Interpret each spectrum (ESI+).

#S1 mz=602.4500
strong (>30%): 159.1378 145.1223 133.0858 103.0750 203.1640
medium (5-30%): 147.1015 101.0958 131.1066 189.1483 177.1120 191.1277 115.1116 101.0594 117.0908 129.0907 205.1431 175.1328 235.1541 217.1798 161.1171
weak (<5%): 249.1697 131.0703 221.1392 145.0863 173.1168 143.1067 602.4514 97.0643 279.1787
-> Fragments with one fitting formula: 161.1171 C8H17O3+, 159.1378 C9H19O2+, 147.1015 C7H15O3+, 145.1223 C8H17O2+, 133.0858 C6H13O3+, 131.1066 C7H15O2+, 129.0907 C7H13O2+, 117.0908 C6H13O2+, 115.1116 C7H15O+, 103.0750 C5H11O2+, 101.0958 C6H13O+, 101.0594 C5H9O2+. Possible markers: 133.0858 (polyethylene glycol unit). Formula candidates: C35H60N3O5+ (score 0.17, explains 100%). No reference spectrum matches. Observed at 4.0 min.

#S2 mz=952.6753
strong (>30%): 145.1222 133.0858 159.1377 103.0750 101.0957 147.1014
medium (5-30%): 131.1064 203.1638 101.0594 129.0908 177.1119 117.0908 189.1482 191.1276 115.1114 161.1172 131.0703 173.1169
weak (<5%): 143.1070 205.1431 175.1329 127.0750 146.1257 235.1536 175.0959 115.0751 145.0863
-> Fragments with one fitting formula: 173.1169 C9H17O3+, 161.1172 C8H17O3+, 159.1377 C9H19O2+, 147.1014 C7H15O3+, 145.1222 C8H17O2+, 133.0858 C6H13O3+, 131.1064 C7H15O2+, 131.0703 C6H11O3+, 129.0908 C7H13O2+, 117.0908 C6H13O2+, 115.1114 C7H15O+, 103.0750 C5H11O2+, 101.0957 C6H13O+, 101.0594 C5H9O2+. Possible markers: 133.0858 (polyethylene glycol unit). Formula: undetermined. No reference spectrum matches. Observed at 4.2 min.

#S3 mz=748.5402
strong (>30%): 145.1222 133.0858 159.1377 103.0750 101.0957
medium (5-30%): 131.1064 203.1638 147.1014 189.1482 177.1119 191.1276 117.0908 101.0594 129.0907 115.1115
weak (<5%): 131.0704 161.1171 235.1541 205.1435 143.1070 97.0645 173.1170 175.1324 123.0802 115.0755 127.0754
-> Likely formula C36H74O14 ([M+NH4]+, ion C36H78NO14+). Confidence 0.78. Observed at 4.0 min.
Peak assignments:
  235.1541 = C11H23O5+
  203.1638 = C11H23O3+
  191.1276 = C9H19O4+
  189.1482 = C10H21O3+
  177.1119 = C8H17O4+
  161.1171 = C8H17O3+
  159.1377 = C9H19O2+
  147.1014 = C7H15O3+
  145.1222 = C8H17O2+
  133.0858 = C6H13O3+
  131.1064 = C7H15O2+
  131.0704 = C6H11O3+
  129.0907 = C7H13O2+
  117.0908 = C6H13O2+
  115.1115 = C7H15O+
  103.0750 = C5H11O2+
  101.0957 = C6H13O+
  101.0594 = C5H9O2+

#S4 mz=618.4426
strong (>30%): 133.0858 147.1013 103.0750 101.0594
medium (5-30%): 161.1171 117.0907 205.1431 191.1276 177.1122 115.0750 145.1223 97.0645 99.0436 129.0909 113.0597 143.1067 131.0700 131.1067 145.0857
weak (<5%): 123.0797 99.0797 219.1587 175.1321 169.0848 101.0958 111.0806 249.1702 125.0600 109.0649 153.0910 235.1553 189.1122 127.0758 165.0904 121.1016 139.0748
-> Likely formula C29H60O12 ([M+NH4]+, ion C29H64NO12+). Confidence 0.76. Observed at 3.1 min.
Peak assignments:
  219.1587 = C11H23O4+
  205.1431 = C10H21O4+
  191.1276 = C9H19O4+
  177.1122 = C8H17O4+
  175.1321 = C9H19O3+
  169.0848 = C9H13O3+
  161.1171 = C8H17O3+
  147.1013 = C7H15O3+
  145.1223 = C8H17O2+
  145.0857 = C7H13O3+
  143.1067 = C8H15O2+
  133.0858 = C6H13O3+
  131.1067 = C7H15O2+
  131.0700 = C6H11O3+
  129.0909 = C7H13O2+
  123.0797 = C8H11O+
  117.0907 = C6H13O2+
  115.0750 = C6H11O2+
  113.0597 = C6H9O2+
  103.0750 = C5H11O2+
  101.0958 = C6H13O+
  101.0594 = C5H9O2+
  99.0797 = C6H11O+
  99.0436 = C5H7O2+
  97.0645 = C6H9O+

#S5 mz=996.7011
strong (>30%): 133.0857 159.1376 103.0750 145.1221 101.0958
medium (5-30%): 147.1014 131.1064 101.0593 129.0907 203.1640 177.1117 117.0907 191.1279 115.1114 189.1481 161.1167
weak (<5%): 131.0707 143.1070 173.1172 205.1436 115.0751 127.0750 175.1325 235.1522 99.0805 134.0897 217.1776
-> Fragments with one fitting formula: 161.1167 C8H17O3+, 159.1376 C9H19O2+, 147.1014 C7H15O3+, 145.1221 C8H17O2+, 133.0857 C6H13O3+, 131.1064 C7H15O2+, 129.0907 C7H13O2+, 117.0907 C6H13O2+, 115.1114 C7H15O+, 103.0750 C5H11O2+, 101.0958 C6H13O+, 101.0593 C5H9O2+. Possible markers: 133.0857 (polyethylene glycol unit). Formula: undetermined. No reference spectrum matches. Observed at 4.2 min.

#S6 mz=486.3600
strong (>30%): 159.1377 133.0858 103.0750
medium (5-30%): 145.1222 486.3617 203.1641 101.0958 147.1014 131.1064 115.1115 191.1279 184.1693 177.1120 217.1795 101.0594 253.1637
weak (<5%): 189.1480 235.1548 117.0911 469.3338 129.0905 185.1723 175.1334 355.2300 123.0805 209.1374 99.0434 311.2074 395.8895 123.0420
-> Formula candidates: C27H52NO4S+ (score 0.83, explains 94%). Top candidate: [M+H]+ of C27H51NO4S. Assuming C27H52NO4S+: main product ions: 217.1795 C12H25O3+, 203.1641 C11H23O3+, 191.1279 C9H19O4+, 189.1480 C10H21O3+, 184.1693 C11H22NO+, 159.1377 C9H19O2+, 147.1014 C7H15O3+, 145.1222 C8H17O2+, 131.1064 C7H15O2+, 115.1115 C7H15O+, 103.0750 C5H11O2+, 101.0958 C6H13O+, 101.0594 C5H9O2+. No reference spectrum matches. Observed at 3.6 min.

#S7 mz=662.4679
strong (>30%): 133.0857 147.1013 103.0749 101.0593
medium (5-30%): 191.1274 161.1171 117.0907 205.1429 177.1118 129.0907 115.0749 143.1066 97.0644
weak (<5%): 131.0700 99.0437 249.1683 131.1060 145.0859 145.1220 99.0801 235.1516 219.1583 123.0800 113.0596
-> Fragments with one fitting formula: 161.1171 C8H17O3+, 147.1013 C7H15O3+, 143.1066 C8H15O2+, 133.0857 C6H13O3+, 129.0907 C7H13O2+, 117.0907 C6H13O2+, 115.0749 C6H11O2+, 103.0749 C5H11O2+, 101.0593 C5H9O2+, 97.0644 C6H9O+. Possible markers: 133.0857 (polyethylene glycol unit). Formula: undetermined. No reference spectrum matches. Observed at 3.0 min.

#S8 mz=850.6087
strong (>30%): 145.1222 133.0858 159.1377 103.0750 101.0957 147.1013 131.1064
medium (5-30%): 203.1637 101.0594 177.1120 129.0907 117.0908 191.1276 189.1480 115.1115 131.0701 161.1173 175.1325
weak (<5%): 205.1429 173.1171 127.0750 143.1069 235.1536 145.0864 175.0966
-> Fragments with one fitting formula: 161.1173 C8H17O3+, 159.1377 C9H19O2+, 147.1013 C7H15O3+, 145.1222 C8H17O2+, 133.0858 C6H13O3+, 131.1064 C7H15O2+, 131.0701 C6H11O3+, 129.0907 C7H13O2+, 117.0908 C6H13O2+, 115.1115 C7H15O+, 103.0750 C5H11O2+, 101.0957 C6H13O+, 101.0594 C5H9O2+. Possible markers: 133.0858 (polyethylene glycol unit). Formula: undetermined. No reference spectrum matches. Observed at 4.1 min.

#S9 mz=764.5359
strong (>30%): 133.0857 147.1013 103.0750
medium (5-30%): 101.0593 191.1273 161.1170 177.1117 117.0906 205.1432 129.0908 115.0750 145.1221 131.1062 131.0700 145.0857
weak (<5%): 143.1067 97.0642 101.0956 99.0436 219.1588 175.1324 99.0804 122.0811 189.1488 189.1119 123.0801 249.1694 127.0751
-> Fragments with one fitting formula: 161.1170 C8H17O3+, 147.1013 C7H15O3+, 145.1221 C8H17O2+, 145.0857 C7H13O3+, 133.0857 C6H13O3+, 131.1062 C7H15O2+, 131.0700 C6H11O3+, 129.0908 C7H13O2+, 117.0906 C6H13O2+, 115.0750 C6H11O2+, 103.0750 C5H11O2+, 101.0593 C5H9O2+. Possible markers: 133.0857 (polyethylene glycol unit). Formula: undetermined. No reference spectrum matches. Observed at 3.0 min.

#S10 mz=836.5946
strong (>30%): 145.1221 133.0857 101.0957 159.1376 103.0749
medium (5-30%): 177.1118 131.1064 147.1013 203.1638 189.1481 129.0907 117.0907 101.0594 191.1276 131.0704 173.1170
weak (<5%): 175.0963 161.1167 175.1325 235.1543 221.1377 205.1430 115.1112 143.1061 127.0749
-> Likely formula C40H82O16 ([M+NH4]+, ion C40H86NO16+). Confidence 0.76. Observed at 3.7 min.
Peak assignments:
  203.1638 = C11H23O3+
  191.1276 = C9H19O4+
  189.1481 = C10H21O3+
  177.1118 = C8H17O4+
  173.1170 = C9H17O3+
  159.1376 = C9H19O2+
  147.1013 = C7H15O3+
  145.1221 = C8H17O2+
  133.0857 = C6H13O3+
  131.1064 = C7H15O2+
  131.0704 = C6H11O3+
  129.0907 = C7H13O2+
  117.0907 = C6H13O2+
  103.0749 = C5H11O2+
  101.0957 = C6H13O+
  101.0594 = C5H9O2+

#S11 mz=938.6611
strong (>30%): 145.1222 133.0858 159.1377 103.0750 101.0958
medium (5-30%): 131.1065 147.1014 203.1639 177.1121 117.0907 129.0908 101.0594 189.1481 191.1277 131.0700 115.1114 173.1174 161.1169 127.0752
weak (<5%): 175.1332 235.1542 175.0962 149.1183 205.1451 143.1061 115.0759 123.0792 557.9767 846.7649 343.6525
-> Fragments with one fitting formula: 173.1174 C9H17O3+, 161.1169 C8H17O3+, 159.1377 C9H19O2+, 147.1014 C7H15O3+, 145.1222 C8H17O2+, 133.0858 C6H13O3+, 131.1065 C7H15O2+, 131.0700 C6H11O3+, 129.0908 C7H13O2+, 127.0752 C7H11O2+, 117.0907 C6H13O2+, 115.1114 C7H15O+, 103.0750 C5H11O2+, 101.0958 C6H13O+, 101.0594 C5H9O2+. Possible markers: 133.0858 (polyethylene glycol unit). Formula: undetermined. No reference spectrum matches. Observed at 3.9 min.

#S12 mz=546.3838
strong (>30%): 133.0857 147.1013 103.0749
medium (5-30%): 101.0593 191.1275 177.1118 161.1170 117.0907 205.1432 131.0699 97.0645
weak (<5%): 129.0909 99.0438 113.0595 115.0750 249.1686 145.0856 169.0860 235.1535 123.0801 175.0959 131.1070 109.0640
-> Fragments with one fitting formula: 161.1170 C8H17O3+, 147.1013 C7H15O3+, 133.0857 C6H13O3+, 131.0699 C6H11O3+, 117.0907 C6H13O2+, 103.0749 C5H11O2+, 101.0593 C5H9O2+, 97.0645 C6H9O+. Possible markers: 133.0857 (polyethylene glycol unit). Formula: undetermined. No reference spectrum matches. Observed at 2.9 min.

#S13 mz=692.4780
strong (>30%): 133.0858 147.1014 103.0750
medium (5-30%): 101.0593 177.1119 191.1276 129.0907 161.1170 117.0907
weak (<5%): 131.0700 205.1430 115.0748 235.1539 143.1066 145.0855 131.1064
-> Likely formula C32H66O14 ([M+NH4]+, ion C32H70NO14+). Likely class: Organooxygen compounds. Confidence 0.76. Observed at 2.8 min.
Peak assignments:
  191.1276 = C9H19O4+
  177.1119 = C8H17O4+
  161.1170 = C8H17O3+
  147.1014 = C7H15O3+
  133.0858 = C6H13O3+
  131.0700 = C6H11O3+
  129.0907 = C7H13O2+
  117.0907 = C6H13O2+
  103.0750 = C5H11O2+
  101.0593 = C5H9O2+

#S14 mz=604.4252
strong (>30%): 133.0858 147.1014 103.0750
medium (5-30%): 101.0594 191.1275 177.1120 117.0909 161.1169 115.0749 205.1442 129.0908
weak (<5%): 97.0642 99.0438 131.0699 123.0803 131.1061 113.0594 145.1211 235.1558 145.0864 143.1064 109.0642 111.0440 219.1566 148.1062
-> Likely formula C28H58O12 ([M+NH4]+, ion C28H62NO12+). Likely class: Organooxygen compounds. Confidence 0.86. Observed at 2.9 min.
Peak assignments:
  191.1275 = C9H19O4+
  177.1120 = C8H17O4+
  161.1169 = C8H17O3+
  147.1014 = C7H15O3+
  133.0858 = C6H13O3+
  131.0699 = C6H11O3+
  129.0908 = C7H13O2+
  117.0909 = C6H13O2+
  115.0749 = C6H11O2+
  103.0750 = C5H11O2+
  101.0594 = C5H9O2+
  99.0438 = C5H7O2+
  97.0642 = C6H9O+

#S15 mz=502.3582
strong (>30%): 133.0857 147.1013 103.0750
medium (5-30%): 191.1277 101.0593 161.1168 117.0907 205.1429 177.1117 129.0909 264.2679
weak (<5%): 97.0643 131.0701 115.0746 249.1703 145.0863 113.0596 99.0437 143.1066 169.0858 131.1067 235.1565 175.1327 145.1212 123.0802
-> [M+NH4]+ of C23H48O10; best candidate, uncertain: CCCCOCCOCCOCCOCCOCCOCCOCCOCCOCCOC. Likely class: Organooxygen compounds. Confidence 0.51. Observed at 2.9 min.
Peak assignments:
  264.2679 = C18H34N+
  205.1429 = C10H21O4+
  191.1277 = C9H19O4+
  177.1117 = C8H17O4+
  161.1168 = C8H17O3+
  147.1013 = C7H15O3+
  133.0857 = C6H13O3+
  131.0701 = C6H11O3+
  129.0909 = C7H13O2+
  117.0907 = C6H13O2+
  103.0750 = C5H11O2+
  101.0593 = C5H9O2+
  97.0643 = C6H9O+
Candidates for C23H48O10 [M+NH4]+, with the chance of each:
  CCCCOCCOCCOCCOCCOCCOCCOCCOCCOCCOC 51%
  not listed 49%

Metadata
Organism or sample type: Homo sapiens
MS platform: LTQ Velos ETD
Sample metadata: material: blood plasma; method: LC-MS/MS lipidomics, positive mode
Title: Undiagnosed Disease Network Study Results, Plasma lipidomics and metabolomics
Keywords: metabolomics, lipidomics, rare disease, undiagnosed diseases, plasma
